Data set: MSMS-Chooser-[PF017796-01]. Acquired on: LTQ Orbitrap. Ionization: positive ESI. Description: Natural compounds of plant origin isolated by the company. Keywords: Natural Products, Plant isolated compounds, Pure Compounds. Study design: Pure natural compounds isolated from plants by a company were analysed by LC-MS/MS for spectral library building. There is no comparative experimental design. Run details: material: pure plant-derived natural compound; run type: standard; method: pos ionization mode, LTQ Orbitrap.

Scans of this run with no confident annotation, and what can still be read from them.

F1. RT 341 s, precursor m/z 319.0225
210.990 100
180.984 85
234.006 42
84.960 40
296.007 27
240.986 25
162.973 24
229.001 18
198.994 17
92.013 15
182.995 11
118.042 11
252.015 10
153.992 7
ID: Likely calcium adduct ion: CaC12H11N2O6+.

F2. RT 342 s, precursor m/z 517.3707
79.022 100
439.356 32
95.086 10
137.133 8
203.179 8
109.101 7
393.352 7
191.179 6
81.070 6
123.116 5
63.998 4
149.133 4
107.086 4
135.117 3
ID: Tentative formulas, best first: C32H53O3S+ (score 0.83, explains 96%). If right, neutral C32H52O3S, [M+H]+. Under C32H53O3S+: fragments: 439.356 C30H47O2+, 393.352 C29H45+, 203.179 C15H23+, 191.179 C14H23+, 137.133 C10H17+, 123.116 C9H15+, 109.101 C8H13+, 95.086 C7H11+, 81.070 C6H9+, 79.022 C2H7OS+. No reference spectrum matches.

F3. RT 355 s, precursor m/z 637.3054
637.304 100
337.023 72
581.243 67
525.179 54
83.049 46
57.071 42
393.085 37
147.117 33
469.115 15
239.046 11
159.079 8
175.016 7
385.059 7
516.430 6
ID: Ion formula probably C33H51O8P2+.
Peak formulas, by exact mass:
- 637.304 precursor
- 581.243 C29H43O8P2+ (loss of C4H8)
- 525.179 C25H35O8P2+ (loss of C8H16)
- 469.115 C21H27O8P2+ (loss of C12H24)
- 393.085 C15H23O8P2+
- 385.059 C16H19O7P2+
- 337.023 C11H15O8P2+
- 239.046 C11H12O4P+
- 175.016 C6H8O4P+
- 147.117 C11H15+
- 83.049 C5H7O+
- 57.071 C4H9+

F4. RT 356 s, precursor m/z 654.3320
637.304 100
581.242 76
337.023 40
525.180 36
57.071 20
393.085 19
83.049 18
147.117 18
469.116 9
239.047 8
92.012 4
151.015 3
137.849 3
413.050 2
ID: [M+NH4]+ of C33H50O8P2; best candidate, uncertain: CC(C)(C)c1ccc(OP2(=O)OCC3(CO2)COP(=O)(Oc2ccc(C(C)(C)C)cc2C(C)(C)C)OC3)c(C(C)(C)C)c1.
Peak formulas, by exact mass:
- 637.304 C33H51O8P2+ (loss of NH3)
- 581.242 C29H43O8P2+ (loss of C4H11N)
- 525.180 C25H35O8P2+ (loss of C8H19N)
- 469.116 C21H27O8P2+ (loss of C12H27N)
- 393.085 C15H23O8P2+
- 337.023 C11H15O8P2+
- 239.047 C11H12O4P+
- 147.117 C11H15+
- 83.049 C5H7O+
- 57.071 C4H9+
Candidates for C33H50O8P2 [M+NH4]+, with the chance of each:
- 0.66 CC(C)(C)c1ccc(OP2(=O)OCC3(CO2)COP(=O)(Oc2ccc(C(C)(C)C)cc2C(C)(C)C)OC3)c(C(C)(C)C)c1
- 0.34 none of these

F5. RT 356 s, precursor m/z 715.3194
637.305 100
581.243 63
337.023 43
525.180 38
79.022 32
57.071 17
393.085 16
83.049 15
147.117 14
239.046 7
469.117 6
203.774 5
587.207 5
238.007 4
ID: Low-mass fragments fit 147.117 C11H15+, 83.049 C5H7O+, 57.071 C4H9+. No formula scored well. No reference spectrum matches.

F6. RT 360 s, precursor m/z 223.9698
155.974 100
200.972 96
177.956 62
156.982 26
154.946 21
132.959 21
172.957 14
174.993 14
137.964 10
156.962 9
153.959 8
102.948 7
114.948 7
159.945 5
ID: Likely inorganic or metal-containing ion.

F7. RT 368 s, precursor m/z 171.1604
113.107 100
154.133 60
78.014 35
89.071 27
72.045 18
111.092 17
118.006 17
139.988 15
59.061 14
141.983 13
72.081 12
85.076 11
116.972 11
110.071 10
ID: Ion C8H19N4+, likely [M+H]+ of C8H18N4; structure open.
Peak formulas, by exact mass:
- 154.133 C8H16N3+ (loss of NH3)
- 113.107 C6H13N2+ (loss of C2H6N2)
- 111.092 C6H11N2+ (loss of C2H8N2)
- 85.076 C4H9N2+ (loss of C4H10N2)
- 72.081 C4H10N+ (loss of C4H9N3)
- 59.061 C2H7N2+ (loss of C6H12N2)

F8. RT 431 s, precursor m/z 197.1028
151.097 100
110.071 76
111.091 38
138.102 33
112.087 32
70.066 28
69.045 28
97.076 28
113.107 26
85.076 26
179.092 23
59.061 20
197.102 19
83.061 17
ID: Ion formula probably C8H13N4O2+.
Peak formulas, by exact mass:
- 197.102 precursor
- 179.092 C8H11N4O+ (loss of H2O)
- 151.097 C7H11N4+ (loss of CH2O2)
- 138.102 C7H12N3+ (loss of CHNO2)
- 113.107 C6H13N2+ (loss of C2N2O2)
- 112.087 C5H10N3+ (loss of C3H3NO2)
- 111.091 C6H11N2+ (loss of C2H2N2O2)
- 110.071 C5H8N3+ (loss of C3H5NO2)
- 97.076 C5H9N2+ (loss of C3H4N2O2)
- 85.076 C4H9N2+ (loss of C4H4N2O2)
- 83.061 C4H7N2+ (loss of C4H6N2O2)
- 70.066 C4H8N+ (loss of C4H5N3O2)
- 69.045 C3H5N2+ (loss of C5H8N2O2)
- 59.061 C2H7N2+ (loss of C6H6N2O2)

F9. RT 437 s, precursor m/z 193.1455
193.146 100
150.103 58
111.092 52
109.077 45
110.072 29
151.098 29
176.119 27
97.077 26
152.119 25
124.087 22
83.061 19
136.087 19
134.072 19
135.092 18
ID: Ion formula probably C10H17N4+.
Peak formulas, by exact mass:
- 193.146 precursor
- 176.119 C10H14N3+ (loss of NH3)
- 152.119 C8H14N3+ (loss of C2H3N)
- 151.098 C7H11N4+ (loss of C3H6)
- 150.103 C8H12N3+ (loss of C2H5N)
- 136.087 C7H10N3+ (loss of C3H7N)
- 135.092 C8H11N2+ (loss of C2H6N2)
- 134.072 C7H8N3+ (loss of C3H9N)
- 124.087 C6H10N3+ (loss of C4H7N)
- 111.092 C6H11N2+ (loss of C4H6N2)
- 110.072 C5H8N3+ (loss of C5H9N)
- 109.077 C6H9N2+ (loss of C4H8N2)
- 97.077 C5H9N2+ (loss of C5H8N2)
- 83.061 C4H7N2+ (loss of C6H10N2)

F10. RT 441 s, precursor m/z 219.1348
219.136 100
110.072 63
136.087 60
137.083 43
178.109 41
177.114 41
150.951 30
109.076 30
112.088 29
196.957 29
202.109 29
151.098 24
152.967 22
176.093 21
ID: Ion formula probably C10H15N6+.
Peak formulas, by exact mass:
- 219.136 precursor
- 202.109 C10H12N5+ (loss of NH3)
- 178.109 C8H12N5+ (loss of C2H3N)
- 176.093 C8H10N5+ (loss of C2H5N)
- 151.098 C7H11N4+ (loss of C3H4N2)
- 137.083 C6H9N4+ (loss of C4H6N2)
- 136.087 C7H10N3+ (loss of C3H5N3)
- 112.088 C5H10N3+ (loss of C5H5N3)
- 110.072 C5H8N3+ (loss of C5H7N3)
- 109.076 C6H9N2+ (loss of C4H6N4)

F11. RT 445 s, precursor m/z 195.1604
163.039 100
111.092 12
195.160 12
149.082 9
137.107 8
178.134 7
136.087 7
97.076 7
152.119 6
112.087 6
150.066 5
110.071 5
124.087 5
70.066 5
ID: Ion formula probably C10H19N4+. Much of the strong signal is not assigned to this ion.

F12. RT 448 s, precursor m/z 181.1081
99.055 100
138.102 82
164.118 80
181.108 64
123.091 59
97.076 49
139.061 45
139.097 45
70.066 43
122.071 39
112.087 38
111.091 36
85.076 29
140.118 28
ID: Ion C8H13N4O+, likely [M+H]+ of C8H12N4O; structure open.
Peak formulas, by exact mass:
- 181.108 precursor
- 139.097 C6H11N4+ (loss of C2H2O)
- 139.061 C5H7N4O+ (loss of C3H6)
- 138.102 C7H12N3+ (loss of HNCO)
- 123.091 C7H11N2+ (loss of CH2N2O)
- 122.071 C6H8N3+ (loss of C2H5NO)
- 112.087 C5H10N3+ (loss of C3H3NO)
- 111.091 C6H11N2+ (loss of C2H2N2O)
- 99.055 C4H7N2O+ (loss of C4H6N2)
- 97.076 C5H9N2+ (loss of C3H4N2O)
- 85.076 C4H9N2+ (loss of C4H4N2O)
- 70.066 C4H8N+ (loss of C4H5N3O)

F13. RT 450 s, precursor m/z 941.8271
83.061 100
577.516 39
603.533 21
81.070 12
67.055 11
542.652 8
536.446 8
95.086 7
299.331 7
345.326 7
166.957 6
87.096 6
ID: Low-mass fragments fit 95.086 C7H11+, 83.061 C4H7N2+, 81.070 C6H9+, 67.055 C5H7+. No formula scored well. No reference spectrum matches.

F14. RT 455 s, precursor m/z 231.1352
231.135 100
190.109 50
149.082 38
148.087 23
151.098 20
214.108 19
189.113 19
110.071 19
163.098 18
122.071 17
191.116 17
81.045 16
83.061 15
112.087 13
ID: Neutral losses: NH3 to 214.108. Tentative formulas, best first: C11H15N6+ (score 0.75, explains 96%). Under C11H15N6+: assigned ions: 214.108 C11H12N5+, 190.109 C9H12N5+, 189.113 C10H13N4+, 163.098 C8H11N4+, 151.098 C7H11N4+, 149.082 C7H9N4+, 148.087 C8H10N3+, 122.071 C6H8N3+, 112.087 C5H10N3+, 110.071 C5H8N3+, 83.061 C4H7N2+, 81.045 C4H5N2+. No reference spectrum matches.

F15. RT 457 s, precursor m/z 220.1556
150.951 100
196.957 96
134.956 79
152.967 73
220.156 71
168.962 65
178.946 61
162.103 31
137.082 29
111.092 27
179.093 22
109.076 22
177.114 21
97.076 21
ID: Low-mass fragments fit 111.092 C6H11N2+, 109.076 C6H9N2+, 97.076 C5H9N2+. No formula scored well. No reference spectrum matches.

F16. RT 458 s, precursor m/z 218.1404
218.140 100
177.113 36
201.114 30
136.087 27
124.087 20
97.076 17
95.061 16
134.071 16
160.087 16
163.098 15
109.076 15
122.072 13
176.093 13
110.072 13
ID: Ion formula probably C11H16N5+. This spectrum alone may not be enough to confirm it.
Peak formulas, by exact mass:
- 218.140 precursor
- 201.114 C11H13N4+ (loss of NH3)
- 176.093 C8H10N5+ (loss of C3H6)
- 163.098 C8H11N4+ (loss of C3H5N)
- 160.087 C9H10N3+ (loss of C2H6N2)
- 136.087 C7H10N3+ (loss of C4H6N2)
- 134.071 C7H8N3+ (loss of C4H8N2)
- 124.087 C6H10N3+ (loss of C5H6N2)
- 122.072 C6H8N3+ (loss of C5H8N2)
- 110.072 C5H8N3+ (loss of C6H8N2)
- 109.076 C6H9N2+ (loss of C5H7N3)
- 97.076 C5H9N2+ (loss of C6H7N3)
- 95.061 C5H7N2+ (loss of C6H9N3)

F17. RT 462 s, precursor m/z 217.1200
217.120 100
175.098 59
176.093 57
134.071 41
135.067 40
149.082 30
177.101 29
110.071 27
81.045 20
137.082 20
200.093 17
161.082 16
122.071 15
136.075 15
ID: Ion formula probably C10H13N6+.
Peak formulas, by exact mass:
- 217.120 precursor
- 200.093 C10H10N5+ (loss of NH3)
- 177.101 C8H11N5+•
- 176.093 C8H10N5+ (loss of C2H3N)
- 175.098 C9H11N4+ (loss of CH2N2)
- 161.082 C8H9N4+ (loss of C2H4N2)
- 149.082 C7H9N4+ (loss of C3H4N2)
- 137.082 C6H9N4+ (loss of C4H4N2)
- 136.075 C6H8N4+•
- 135.067 C6H7N4+ (loss of C4H6N2)
- 134.071 C7H8N3+ (loss of C3H5N3)
- 122.071 C6H8N3+ (loss of C4H5N3)
- 110.071 C5H8N3+ (loss of C5H5N3)
- 81.045 C4H5N2+ (loss of C6H8N4)

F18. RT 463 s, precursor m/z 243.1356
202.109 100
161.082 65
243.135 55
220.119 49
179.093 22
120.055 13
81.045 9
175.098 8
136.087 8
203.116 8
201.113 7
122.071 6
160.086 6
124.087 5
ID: Low-mass fragments fit 160.086 C9H10N3+, 136.087 C7H10N3+, 124.087 C6H10N3+, 122.071 C6H8N3+, 120.055 C6H6N3+, 81.045 C4H5N2+. No formula scored well. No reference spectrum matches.

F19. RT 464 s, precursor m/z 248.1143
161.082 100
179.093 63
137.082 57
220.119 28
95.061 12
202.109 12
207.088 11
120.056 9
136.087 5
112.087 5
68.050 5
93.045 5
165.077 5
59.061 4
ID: Ion formula probably C11H14N5O2+.
Peak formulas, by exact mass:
- 220.119 C10H14N5O+ (loss of CO)
- 207.088 C9H11N4O2+ (loss of C2H3N)
- 202.109 C10H12N5+ (loss of CH2O2)
- 179.093 C8H11N4O+ (loss of C3H3NO)
- 165.077 C7H9N4O+ (loss of C4H5NO)
- 161.082 C8H9N4+ (loss of C3H5NO2)
- 137.082 C6H9N4+ (loss of C5H5NO2)
- 136.087 C7H10N3+ (loss of C4H4N2O2)
- 120.056 C6H6N3+ (loss of C5H8N2O2)
- 112.087 C5H10N3+ (loss of C6H4N2O2)
- 95.061 C5H7N2+ (loss of C6H7N3O2)
- 93.045 C5H5N2+ (loss of C6H9N3O2)
- 68.050 C4H6N+ (loss of C7H8N4O2)
- 59.061 C2H7N2+ (loss of C9H7N3O2)

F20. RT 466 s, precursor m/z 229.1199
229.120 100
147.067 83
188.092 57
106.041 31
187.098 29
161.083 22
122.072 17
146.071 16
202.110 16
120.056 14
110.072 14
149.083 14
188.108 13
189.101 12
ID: Ion formula probably C11H13N6+.
Peak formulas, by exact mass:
- 229.120 precursor
- 189.101 C9H11N5+•
- 188.092 C9H10N5+ (loss of C2H3N)
- 187.098 C10H11N4+ (loss of CH2N2)
- 161.083 C8H9N4+ (loss of C3H4N2)
- 147.067 C7H7N4+ (loss of C4H6N2)
- 146.071 C8H8N3+ (loss of C3H5N3)
- 122.072 C6H8N3+ (loss of C5H5N3)
- 120.056 C6H6N3+ (loss of C5H7N3)
- 110.072 C5H8N3+ (loss of C6H5N3)
- 106.041 C5H4N3+ (loss of C6H9N3)

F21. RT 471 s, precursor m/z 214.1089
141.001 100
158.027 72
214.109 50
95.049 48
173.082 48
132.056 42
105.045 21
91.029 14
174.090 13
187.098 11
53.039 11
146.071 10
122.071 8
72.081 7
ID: Ion formula probably C11H12N5+. Much of the strong signal is not assigned to this ion.

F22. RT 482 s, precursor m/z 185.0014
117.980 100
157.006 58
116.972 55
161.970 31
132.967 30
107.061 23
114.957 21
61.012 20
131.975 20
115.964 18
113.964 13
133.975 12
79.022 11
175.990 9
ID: Likely inorganic or metal-containing ion.

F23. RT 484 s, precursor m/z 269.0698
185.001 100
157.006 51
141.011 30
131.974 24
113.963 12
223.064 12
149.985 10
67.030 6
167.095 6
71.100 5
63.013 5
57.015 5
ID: Likely iron adduct ion: FeC9H17N4O2+.

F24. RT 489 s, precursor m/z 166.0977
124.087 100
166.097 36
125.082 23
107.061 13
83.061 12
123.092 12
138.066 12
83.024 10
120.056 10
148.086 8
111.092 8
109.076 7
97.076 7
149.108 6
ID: Ion C8H12N3O+, likely [M+H]+ of C8H11N3O; structure open.
Peak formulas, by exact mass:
- 166.097 precursor
- 148.086 C8H10N3+ (loss of H2O)
- 138.066 C6H8N3O+ (loss of C2H4)
- 124.087 C6H10N3+ (loss of C2H2O)
- 123.092 C7H11N2+ (loss of HNCO)
- 120.056 C6H6N3+ (loss of C2H6O)
- 111.092 C6H11N2+ (loss of C2HNO)
- 109.076 C6H9N2+ (loss of C2H3NO)
- 107.061 C6H7N2+ (loss of C2H5NO)
- 97.076 C5H9N2+ (loss of C3H3NO)
- 83.061 C4H7N2+ (loss of C4H5NO)
- 83.024 C3H3N2O+ (loss of C5H9N)
Candidates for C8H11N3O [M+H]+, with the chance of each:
- 0.09 N-(2,5-dimethylpyrimidin-4-yl)acetamide, CC(=O)Nc1nc(C)ncc1C (in silico)
- 0.04 CC(=O)Nc1cnc(C)nc1C (in silico)
- 0.04 CC(=O)Nc1nc(C)cnc1C (in silico)
- 0.83 none of these

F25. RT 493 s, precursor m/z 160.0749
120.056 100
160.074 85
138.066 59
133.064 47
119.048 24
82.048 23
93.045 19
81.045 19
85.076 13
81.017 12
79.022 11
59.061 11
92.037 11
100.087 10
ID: Neutral losses: HCN to 133.064. Low-mass fragments fit 120.056 C6H6N3+, 93.045 C5H5N2+, 85.076 C4H9N2+. No formula scored well. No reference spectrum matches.

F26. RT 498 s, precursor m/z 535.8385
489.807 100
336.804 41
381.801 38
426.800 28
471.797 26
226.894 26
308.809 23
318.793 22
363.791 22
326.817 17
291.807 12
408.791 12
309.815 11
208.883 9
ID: Likely inorganic or metal-containing ion.

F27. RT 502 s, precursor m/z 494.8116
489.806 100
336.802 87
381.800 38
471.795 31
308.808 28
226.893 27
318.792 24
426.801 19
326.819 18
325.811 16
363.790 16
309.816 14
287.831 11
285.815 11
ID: Likely inorganic or metal-containing ion.

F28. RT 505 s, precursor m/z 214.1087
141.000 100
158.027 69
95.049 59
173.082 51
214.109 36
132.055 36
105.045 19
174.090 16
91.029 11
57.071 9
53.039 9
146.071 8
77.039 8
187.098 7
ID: Ion formula probably C11H12N5+. Much of the strong signal is not assigned to this ion.

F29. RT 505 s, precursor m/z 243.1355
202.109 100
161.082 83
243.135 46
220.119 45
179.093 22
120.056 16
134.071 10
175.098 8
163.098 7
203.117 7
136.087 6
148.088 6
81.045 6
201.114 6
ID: Low-mass fragments fit 136.087 C7H10N3+, 134.071 C7H8N3+, 81.045 C4H5N2+. No formula scored well. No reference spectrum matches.
